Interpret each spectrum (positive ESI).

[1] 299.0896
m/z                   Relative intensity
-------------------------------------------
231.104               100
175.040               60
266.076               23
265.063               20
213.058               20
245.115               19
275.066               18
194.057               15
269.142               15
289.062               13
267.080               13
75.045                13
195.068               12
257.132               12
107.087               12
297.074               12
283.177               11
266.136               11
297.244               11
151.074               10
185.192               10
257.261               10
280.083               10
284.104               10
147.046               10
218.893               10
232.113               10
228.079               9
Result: Ion formula probably C15H16NaO5+. This scan alone may not settle the call. Some main peaks are unassigned, so the spectrum may be mixed. It comes off at 2.2 min.

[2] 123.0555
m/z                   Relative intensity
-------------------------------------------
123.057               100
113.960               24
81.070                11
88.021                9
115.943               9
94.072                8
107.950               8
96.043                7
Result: Ion C6H7N2O+, likely [M+H]+ of C6H6N2O; structure open. It comes off at 2.2 min.

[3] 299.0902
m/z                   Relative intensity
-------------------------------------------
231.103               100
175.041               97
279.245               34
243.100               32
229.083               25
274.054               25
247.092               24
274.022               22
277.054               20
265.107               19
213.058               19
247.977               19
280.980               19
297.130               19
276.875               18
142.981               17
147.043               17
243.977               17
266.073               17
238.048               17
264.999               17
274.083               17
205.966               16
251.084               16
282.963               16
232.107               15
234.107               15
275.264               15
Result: Ion formula probably C15H16NaO5+. This scan alone may not settle the call. Some main peaks are unassigned, so the spectrum may be mixed. It comes off at 2.3 min.

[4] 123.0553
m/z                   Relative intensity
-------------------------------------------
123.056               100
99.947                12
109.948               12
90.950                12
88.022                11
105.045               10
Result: Ion formula probably C6H7N2O+. It comes off at 2.3 min.

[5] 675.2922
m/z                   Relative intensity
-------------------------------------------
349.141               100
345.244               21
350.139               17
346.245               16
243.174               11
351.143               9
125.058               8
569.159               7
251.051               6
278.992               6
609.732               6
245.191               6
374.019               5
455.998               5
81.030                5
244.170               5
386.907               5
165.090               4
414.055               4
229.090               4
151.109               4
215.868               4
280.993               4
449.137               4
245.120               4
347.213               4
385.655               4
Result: Ion C40H44NaO8+, likely [2M+Na]+ of C20H22O4; structure open. Another ion of the same compound would help confirm this. It comes off at 2.3 min.
Annotated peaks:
  125.058 C5H10NaO2+
  151.109 C8H16NaO+
  165.090 C10H13O2+
  243.174 C17H23O+
  245.191 C17H25O+
  345.244 C22H33O3+

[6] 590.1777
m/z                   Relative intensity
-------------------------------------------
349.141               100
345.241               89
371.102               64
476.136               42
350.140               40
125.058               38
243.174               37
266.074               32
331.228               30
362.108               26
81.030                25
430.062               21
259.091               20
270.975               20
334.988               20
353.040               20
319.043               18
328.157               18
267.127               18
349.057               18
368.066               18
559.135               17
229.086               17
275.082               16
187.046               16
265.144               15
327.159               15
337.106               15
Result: Mass differences fit CH5N to 559.135, C12H20O10 to 266.074. It comes off at 2.3 min.

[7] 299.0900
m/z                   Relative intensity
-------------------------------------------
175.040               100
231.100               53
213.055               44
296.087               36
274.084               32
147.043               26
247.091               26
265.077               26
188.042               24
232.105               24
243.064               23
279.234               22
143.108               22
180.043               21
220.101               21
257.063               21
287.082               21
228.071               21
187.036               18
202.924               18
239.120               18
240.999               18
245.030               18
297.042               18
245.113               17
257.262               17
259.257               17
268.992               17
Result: Ion formula probably C15H16NaO5+. This scan alone may not settle the call. Some main peaks are unassigned, so the spectrum may be mixed. It comes off at 2.3 min.

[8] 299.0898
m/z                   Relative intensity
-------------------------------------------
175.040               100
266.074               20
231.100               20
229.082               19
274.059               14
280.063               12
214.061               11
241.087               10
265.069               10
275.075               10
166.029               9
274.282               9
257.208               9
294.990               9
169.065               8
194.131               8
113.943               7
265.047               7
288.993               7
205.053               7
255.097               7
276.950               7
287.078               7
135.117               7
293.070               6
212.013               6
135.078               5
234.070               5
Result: Ion formula probably C13H19N2O2S2+. This scan alone may not settle the call. Some main peaks are unassigned, so the spectrum may be mixed. It comes off at 2.3 min.

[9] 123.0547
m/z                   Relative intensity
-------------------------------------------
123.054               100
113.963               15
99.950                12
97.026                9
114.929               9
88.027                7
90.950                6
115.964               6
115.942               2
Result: Ion formula probably C6H7N2O+. It comes off at 2.3 min.

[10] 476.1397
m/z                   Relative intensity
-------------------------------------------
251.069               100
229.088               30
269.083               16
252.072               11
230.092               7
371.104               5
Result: No confident match or formula. It comes off at 2.3 min.

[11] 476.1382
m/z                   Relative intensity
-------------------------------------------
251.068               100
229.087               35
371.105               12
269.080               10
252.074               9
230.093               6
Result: No annotation. It comes off at 2.3 min.

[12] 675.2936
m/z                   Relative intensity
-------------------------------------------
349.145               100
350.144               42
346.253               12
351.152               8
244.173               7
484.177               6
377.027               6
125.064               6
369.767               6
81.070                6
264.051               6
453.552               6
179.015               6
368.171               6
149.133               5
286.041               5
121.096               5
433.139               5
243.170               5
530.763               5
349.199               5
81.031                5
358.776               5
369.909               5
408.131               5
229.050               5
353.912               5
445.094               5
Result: Ion formula probably C40H44NaO8+. Another ion of the same compound would help confirm this. It comes off at 2.4 min.

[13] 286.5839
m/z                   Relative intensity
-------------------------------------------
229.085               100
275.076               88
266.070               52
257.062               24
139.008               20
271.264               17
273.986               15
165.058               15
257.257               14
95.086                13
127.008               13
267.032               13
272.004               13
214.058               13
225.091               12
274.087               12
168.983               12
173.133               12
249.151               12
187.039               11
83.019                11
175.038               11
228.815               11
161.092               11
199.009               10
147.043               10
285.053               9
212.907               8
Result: No confident match or formula. It comes off at 2.4 min.

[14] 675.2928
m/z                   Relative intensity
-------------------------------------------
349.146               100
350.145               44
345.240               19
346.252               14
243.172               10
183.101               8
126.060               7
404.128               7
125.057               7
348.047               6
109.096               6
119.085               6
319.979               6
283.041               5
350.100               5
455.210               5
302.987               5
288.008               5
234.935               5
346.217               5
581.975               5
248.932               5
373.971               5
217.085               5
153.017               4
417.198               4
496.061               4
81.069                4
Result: Ion formula probably C40H44NaO8+. Another ion of the same compound would help confirm this. It comes off at 2.4 min.

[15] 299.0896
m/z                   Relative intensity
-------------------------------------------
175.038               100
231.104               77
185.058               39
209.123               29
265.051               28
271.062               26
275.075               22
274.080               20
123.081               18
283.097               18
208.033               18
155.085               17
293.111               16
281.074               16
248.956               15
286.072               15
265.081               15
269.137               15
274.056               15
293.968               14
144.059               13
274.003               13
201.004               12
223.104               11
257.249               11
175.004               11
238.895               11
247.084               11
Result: Ion formula probably C15H16NaO5+. It comes off at 2.4 min.

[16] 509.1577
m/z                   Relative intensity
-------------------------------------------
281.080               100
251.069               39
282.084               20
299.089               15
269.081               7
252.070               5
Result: Ion formula probably C26H30KO8+. Another ion of the same compound would help confirm this. It comes off at 2.5 min.
Annotated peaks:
  251.069 C16H11O3+
  269.081 C16H13O4+
  299.089 C12H20KO6+

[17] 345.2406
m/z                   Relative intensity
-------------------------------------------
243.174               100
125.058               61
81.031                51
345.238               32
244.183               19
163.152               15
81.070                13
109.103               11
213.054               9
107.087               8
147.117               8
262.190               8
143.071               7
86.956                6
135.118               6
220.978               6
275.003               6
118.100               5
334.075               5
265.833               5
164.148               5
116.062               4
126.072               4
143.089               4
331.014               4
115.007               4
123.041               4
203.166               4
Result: Ion formula probably C20H34NaO3+. It comes off at 2.5 min.
Annotated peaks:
  81.031 C3H6NaO+
  81.070 C6H9+
  123.041 C5H8NaO2+
  125.058 C5H10NaO2+
  143.071 C7H11O3+
  147.117 C11H15+
  243.174 C17H23O+
  345.238 C20H34NaO3+ (precursor)

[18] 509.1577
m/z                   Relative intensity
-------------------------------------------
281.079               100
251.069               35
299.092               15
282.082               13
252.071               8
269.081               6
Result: Tentatively Limonin, CC1(C)OC2CC(=O)OCC23C1CC(=O)C1(C)C3CCC2(C)C(c3ccoc3)OC(=O)C3OC321 or a related isomer (C26H30O8, [M+K]+). Another ion of the same compound would help confirm this. It comes off at 2.5 min.
Annotated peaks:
  251.069 C11H16KO4+
  269.081 C16H13O4+
  299.092 C17H15O5+

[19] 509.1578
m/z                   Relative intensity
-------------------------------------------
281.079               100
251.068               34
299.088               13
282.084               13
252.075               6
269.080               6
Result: Tentatively Limonin, CC1(C)OC2CC(=O)OCC23C1CC(=O)C1(C)C3CCC2(C)C(c3ccoc3)OC(=O)C3OC321 or a related isomer (C26H30O8, [M+K]+). Another ion of the same compound would help confirm this. It comes off at 2.5 min.
Annotated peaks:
  251.068 C11H16KO4+
  299.088 C12H20KO6+

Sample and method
Mass spectrometer: maXis 4G
Study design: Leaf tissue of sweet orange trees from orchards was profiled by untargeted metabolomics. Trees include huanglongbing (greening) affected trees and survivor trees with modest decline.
Run details: run type: blank; method: maXis 4G LC-MS
Project: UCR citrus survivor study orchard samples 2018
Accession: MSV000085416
